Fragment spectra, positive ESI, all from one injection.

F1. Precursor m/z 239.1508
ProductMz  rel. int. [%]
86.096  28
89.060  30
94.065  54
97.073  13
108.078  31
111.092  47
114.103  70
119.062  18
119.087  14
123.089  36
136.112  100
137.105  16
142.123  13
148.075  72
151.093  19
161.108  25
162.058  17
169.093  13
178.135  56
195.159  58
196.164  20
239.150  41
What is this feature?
Tentative composition C11H19N4O2+. Eluted at 156 s.
Assigned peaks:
86.096 C5H12N+
94.065 C6H8N+
111.092 C6H11N2+
114.103 C5H12N3+
136.112 C9H14N+
142.123 C8H16NO+ (C3H3N3O lost)
148.075 C7H8N4+•
161.108 C10H13N2+ (CH6N2O2 lost)
178.135 C10H16N3+ (CH3NO2 lost)
239.150 C11H19N4O2+ precursor

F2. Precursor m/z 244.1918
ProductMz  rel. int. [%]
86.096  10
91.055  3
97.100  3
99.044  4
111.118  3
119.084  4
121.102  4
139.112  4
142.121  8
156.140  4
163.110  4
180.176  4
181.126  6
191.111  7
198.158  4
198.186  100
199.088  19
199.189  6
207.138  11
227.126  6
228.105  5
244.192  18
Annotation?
C13H26NO3+; most likely C13H25NO3 as [M+H]+. No structure assigned. Eluted at 180 s.
Assigned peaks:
86.096 C5H12N+
99.044 C5H7O2+
121.102 C9H13+
139.112 C9H15O+
198.186 C12H24NO+ (CH2O2 lost)
244.192 C13H26NO3+ precursor

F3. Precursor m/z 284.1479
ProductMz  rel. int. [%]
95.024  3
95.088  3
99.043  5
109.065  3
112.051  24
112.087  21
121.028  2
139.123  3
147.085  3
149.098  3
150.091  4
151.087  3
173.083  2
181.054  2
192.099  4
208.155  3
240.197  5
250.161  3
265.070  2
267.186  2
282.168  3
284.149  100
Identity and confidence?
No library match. No confident formula. By mass alone: 139.123 C8H15N2+, 112.051 C4H6N3O+, 95.024 C4H3N2O+. Eluted at 171 s.

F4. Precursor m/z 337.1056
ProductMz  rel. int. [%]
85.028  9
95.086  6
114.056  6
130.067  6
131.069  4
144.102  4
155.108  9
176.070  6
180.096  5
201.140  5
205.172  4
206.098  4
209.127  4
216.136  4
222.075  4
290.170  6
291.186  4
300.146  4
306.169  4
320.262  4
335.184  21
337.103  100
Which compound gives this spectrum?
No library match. No confident formula. By mass alone: 95.086 C7H11+, 85.028 C4H5O2+. Eluted at 193 s.

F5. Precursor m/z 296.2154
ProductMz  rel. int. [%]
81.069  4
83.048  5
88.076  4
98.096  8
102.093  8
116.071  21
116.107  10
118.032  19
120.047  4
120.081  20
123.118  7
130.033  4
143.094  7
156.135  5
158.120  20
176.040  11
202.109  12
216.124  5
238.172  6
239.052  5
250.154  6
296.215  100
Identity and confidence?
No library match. No confident formula. By mass alone: 123.118 C9H15+, 120.081 C8H10N+, 98.096 C6H12N+, 88.076 C4H10NO+. Commonly read as 120.081 (phenylalanine immonium), though other structures fit. Eluted at 162 s.

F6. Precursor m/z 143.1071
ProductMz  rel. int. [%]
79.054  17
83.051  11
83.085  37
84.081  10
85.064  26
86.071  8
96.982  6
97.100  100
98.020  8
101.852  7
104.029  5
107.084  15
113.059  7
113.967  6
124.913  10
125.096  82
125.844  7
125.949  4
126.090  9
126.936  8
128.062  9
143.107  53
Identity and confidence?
Ion formula C8H15O2+; adduct and structure open. This scan alone may not settle the call. Eluted at 172 s.

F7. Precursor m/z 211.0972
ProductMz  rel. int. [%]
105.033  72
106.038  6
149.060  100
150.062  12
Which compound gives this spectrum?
Likely 2-(2-Hydroxyethoxy)ethyl benzoate, O=C(OCCOCCO)c1ccccc1 (C11H14O4, [M+H]+). This scan alone may not settle the call. Eluted at 190 s.
Chance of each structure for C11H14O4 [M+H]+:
2-(2-Hydroxyethoxy)ethyl benzoate, O=C(OCCOCCO)c1ccccc1: 76%
something else: 24%
Assigned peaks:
105.033 C7H5O+ benzoyl
149.060 C9H9O2+ (C2H6O2 lost)

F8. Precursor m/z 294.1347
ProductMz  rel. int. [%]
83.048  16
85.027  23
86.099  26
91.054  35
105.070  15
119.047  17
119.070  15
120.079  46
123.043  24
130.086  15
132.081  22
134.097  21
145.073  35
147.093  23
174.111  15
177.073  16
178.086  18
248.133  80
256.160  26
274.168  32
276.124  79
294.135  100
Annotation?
Tentative composition C15H20NO5+. Eluted at 156 s.

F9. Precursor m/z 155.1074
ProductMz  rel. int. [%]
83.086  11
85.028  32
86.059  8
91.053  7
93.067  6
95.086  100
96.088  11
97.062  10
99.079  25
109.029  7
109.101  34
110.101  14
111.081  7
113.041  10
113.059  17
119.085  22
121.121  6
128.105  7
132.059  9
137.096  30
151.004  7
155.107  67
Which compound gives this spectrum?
C9H15O2+; most likely C9H14O2 as [M+H]+. No structure assigned. This scan alone may not settle the call. Eluted at 193 s.
Assigned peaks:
83.086 C6H11+ (C3H4O2 lost)
85.028 C4H5O2+ (C5H10 lost)
95.086 C7H11+ (C2H4O2 lost)
109.101 C8H13+ (CH2O2 lost)
111.081 C7H11O+ (C2H4O lost)
119.085 C9H11+ (2 H2O lost)
137.096 C9H13O+ (H2O lost)
155.107 C9H15O2+ precursor

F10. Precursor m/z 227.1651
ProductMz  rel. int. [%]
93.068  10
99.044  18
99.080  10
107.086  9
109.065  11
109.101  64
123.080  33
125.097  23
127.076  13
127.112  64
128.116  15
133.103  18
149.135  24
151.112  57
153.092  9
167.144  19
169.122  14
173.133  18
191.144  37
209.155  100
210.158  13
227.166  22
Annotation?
C13H23O3+; most likely C13H22O3 as [M+H]+. No structure assigned. Eluted at 176 s.
Chance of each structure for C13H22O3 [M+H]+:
6,6-dimethyl-2,5,10-undecanetrione, CC(=O)CCCC(C)(C)C(=O)CCC(C)=O: 19%
something else: 81%
Assigned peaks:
99.044 C5H7O2+
99.080 C6H11O+
107.086 C8H11+
109.065 C7H9O+
109.101 C8H13+
123.080 C8H11O+
125.097 C8H13O+
127.076 C7H11O2+
127.112 C8H15O+
151.112 C10H15O+ (C3H8O2 lost)
153.092 C9H13O2+ (C4H10O lost)
167.144 C11H19O+ (C2H4O2 lost)
169.122 C10H17O2+ (C3H6O lost)
173.133 C13H17+ (3 H2O lost)
191.144 C13H19O+ (2 H2O lost)
227.166 C13H23O3+ precursor

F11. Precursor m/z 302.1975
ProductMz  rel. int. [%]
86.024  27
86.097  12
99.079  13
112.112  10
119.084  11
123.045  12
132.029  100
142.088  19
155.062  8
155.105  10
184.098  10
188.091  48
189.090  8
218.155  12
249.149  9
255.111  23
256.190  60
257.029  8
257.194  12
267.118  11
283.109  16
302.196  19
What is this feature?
Tentative composition C15H28NO5+. Eluted at 184 s.
Assigned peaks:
86.024 C3H4NO2+
86.097 C5H12N+
112.112 C7H14N+
123.045 C7H7O2+
132.029 C4H6NO4+
184.098 C9H14NO3+
218.155 C14H20NO+ (CH8O4 lost)
249.149 C15H21O3+ (2 H2O + NH3 lost)
256.190 C14H26NO3+ (CH2O2 lost)
302.196 C15H28NO5+ precursor

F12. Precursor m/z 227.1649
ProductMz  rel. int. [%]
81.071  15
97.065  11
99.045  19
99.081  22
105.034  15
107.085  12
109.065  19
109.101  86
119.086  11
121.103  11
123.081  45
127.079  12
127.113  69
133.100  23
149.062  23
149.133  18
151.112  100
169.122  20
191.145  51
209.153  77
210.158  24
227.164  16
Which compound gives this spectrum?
C13H23O3+; most likely C13H22O3 as [M+H]+. No structure assigned. Eluted at 175 s.
Chance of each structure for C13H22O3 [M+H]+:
6,6-dimethyl-2,5,10-undecanetrione, CC(=O)CCCC(C)(C)C(=O)CCC(C)=O: 19%
something else: 81%
Assigned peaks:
81.071 C6H9+
97.065 C6H9O+
99.045 C5H7O2+
99.081 C6H11O+
105.034 C7H5O+
107.085 C8H11+
109.065 C7H9O+
109.101 C8H13+
119.086 C9H11+
123.081 C8H11O+
127.113 C8H15O+
149.133 C11H17+ (C2H6O3 lost)
151.112 C10H15O+ (C3H8O2 lost)
169.122 C10H17O2+ (C3H6O lost)
227.164 C13H23O3+ precursor

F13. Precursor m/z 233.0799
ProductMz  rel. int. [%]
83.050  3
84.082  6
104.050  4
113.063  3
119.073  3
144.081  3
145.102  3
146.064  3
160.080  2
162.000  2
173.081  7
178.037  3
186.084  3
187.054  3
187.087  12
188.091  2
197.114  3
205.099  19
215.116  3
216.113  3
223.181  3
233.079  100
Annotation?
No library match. No confident formula. By mass alone: 145.102 C11H13+, 104.050 C7H6N+, 83.050 C5H7O+. Eluted at 184 s.

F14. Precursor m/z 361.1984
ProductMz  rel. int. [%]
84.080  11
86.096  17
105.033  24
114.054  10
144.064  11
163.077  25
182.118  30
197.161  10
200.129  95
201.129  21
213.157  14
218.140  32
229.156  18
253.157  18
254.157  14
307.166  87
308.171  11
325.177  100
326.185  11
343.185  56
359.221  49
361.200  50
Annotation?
C16H29N2O7+; most likely C16H28N2O7 as [M+H]+. No structure assigned. Eluted at 157 s.
Assigned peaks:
84.080 C5H10N+
86.096 C5H12N+
105.033 C7H5O+
114.054 C5H8NO2+
182.118 C10H16NO2+
200.129 C10H18NO3+
218.140 C10H20NO4+
229.156 C11H21N2O3+
307.166 C16H23N2O4+ (3 H2O lost)
325.177 C16H25N2O5+ (2 H2O lost)
326.185 C16H26N2O5+•
343.185 C16H27N2O6+ (H2O lost)
361.200 C16H29N2O7+ precursor

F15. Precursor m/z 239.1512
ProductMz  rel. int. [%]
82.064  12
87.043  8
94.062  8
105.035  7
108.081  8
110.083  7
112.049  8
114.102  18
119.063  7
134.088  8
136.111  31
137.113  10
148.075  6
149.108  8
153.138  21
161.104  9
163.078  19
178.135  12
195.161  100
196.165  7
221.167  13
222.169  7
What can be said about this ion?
Ion formula C11H19N4O2+; adduct and structure open. This scan alone may not settle the call. Eluted at 168 s.
Assigned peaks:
108.081 C7H10N+
149.108 C9H13N2+ (C2H6N2O2 lost)
153.138 C9H17N2+ (C2H2N2O2 lost)
161.104 C5H13N4O2+ (C6H6 lost)
195.161 C10H19N4+ (CO2 lost)

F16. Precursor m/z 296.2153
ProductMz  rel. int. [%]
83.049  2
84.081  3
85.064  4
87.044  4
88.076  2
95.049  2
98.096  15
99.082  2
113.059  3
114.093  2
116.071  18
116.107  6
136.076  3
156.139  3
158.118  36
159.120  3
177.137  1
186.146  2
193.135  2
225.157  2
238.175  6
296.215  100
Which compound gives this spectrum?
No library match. No confident formula. By mass alone: 98.096 C6H12N+, 88.076 C4H10NO+, 87.044 C4H7O2+, 84.081 C5H10N+. Eluted at 161 s.

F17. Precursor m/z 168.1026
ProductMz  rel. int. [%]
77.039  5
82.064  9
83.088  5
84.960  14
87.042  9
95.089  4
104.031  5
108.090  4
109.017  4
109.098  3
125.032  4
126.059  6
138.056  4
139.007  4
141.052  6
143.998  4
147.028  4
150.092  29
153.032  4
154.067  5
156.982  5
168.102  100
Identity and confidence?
Ion formula C9H14NO2+; adduct and structure open. Eluted at 189 s.

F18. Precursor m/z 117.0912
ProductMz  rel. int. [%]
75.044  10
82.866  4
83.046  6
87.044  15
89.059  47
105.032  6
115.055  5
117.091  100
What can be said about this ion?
C6H13O2+; most likely C6H12O2 as [M+H]+. No structure assigned. This scan alone may not settle the call. Eluted at 193 s.
Chance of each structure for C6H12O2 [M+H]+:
Butyl acetate, CCCCOC(C)=O: 40%
ethyl butanoate, CCCC(=O)OCC: 10%
3-butyldioxetane, CCCCC1COO1: 7%
something else: 43%
Assigned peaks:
75.044 C3H7O2+ (C3H6 lost)
87.044 C4H7O2+ (C2H6 lost)
89.059 C4H9O2+ (C2H4 lost)
117.091 C6H13O2+ precursor

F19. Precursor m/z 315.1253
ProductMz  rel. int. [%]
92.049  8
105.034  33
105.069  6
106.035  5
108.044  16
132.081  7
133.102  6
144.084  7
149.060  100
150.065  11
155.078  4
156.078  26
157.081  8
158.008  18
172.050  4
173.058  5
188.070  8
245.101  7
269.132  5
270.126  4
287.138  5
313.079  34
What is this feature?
Likely Diethylene glycol dibenzoate, O=C(OCCOCCOC(=O)c1ccccc1)c1ccccc1 (C18H18O5, [M+H]+). This scan alone may not settle the call. Eluted at 188 s.
Chance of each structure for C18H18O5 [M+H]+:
Diethylene glycol dibenzoate, O=C(OCCOCCOC(=O)c1ccccc1)c1ccccc1: 71%
something else: 29%
Assigned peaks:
105.034 C7H5O+ benzoyl
105.069 C8H9+
133.102 C10H13+
149.060 C9H9O2+

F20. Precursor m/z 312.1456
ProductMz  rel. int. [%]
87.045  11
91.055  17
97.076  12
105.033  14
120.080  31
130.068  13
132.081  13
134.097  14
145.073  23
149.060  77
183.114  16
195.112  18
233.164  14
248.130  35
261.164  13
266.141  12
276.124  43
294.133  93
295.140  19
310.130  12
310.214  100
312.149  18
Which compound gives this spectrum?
Tentative composition C15H22NO6+. Eluted at 158 s.
Assigned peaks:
87.045 C4H7O2+
91.055 C7H7+
105.033 C7H5O+
132.081 C9H10N+
134.097 C9H12N+
149.060 C9H9O2+
248.130 C14H18NO3+ (CH2O2 + H2O lost)
276.124 C15H18NO4+ (2 H2O lost)
294.133 C15H20NO5+ (H2O lost)

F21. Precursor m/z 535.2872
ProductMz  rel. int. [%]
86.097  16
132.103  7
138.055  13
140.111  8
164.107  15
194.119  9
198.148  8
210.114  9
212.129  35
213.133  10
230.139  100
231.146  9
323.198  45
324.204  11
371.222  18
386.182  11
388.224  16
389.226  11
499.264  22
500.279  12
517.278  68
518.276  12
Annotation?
Tentative composition C24H43N2O11+. Eluted at 188 s.
Assigned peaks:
86.097 C5H12N+
132.103 C6H14NO2+
138.055 C7H8NO2+
164.107 C10H14NO+
210.114 C11H16NO3+
212.129 C11H18NO3+
230.139 C11H20NO4+
323.198 C17H27N2O4+
324.204 C17H28N2O4+•
371.222 C23H31O4+
386.182 C18H28NO8+
388.224 C23H32O5+•
499.264 C24H39N2O9+ (2 H2O lost)
517.278 C24H41N2O10+ (H2O lost)

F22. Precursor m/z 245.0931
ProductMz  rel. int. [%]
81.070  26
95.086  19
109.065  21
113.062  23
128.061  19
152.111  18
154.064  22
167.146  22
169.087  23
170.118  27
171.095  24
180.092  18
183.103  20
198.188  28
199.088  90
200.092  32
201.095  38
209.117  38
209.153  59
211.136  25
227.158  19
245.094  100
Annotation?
Tentative composition C13H13N2O3+. Some main peaks are unassigned, so the spectrum may be mixed. Eluted at 182 s.

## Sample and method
Source: Homo sapiens
Instrument: maXis
Treatment: antibiotic use: <1 week
Material: stool
Clinical group: rotavirus vaccine responder
Cesarean delivery: No
Extract: 90% ethanol
Title: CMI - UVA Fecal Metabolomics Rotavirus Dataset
Keywords: CMI, GNPS, Fecal, Metabolomics
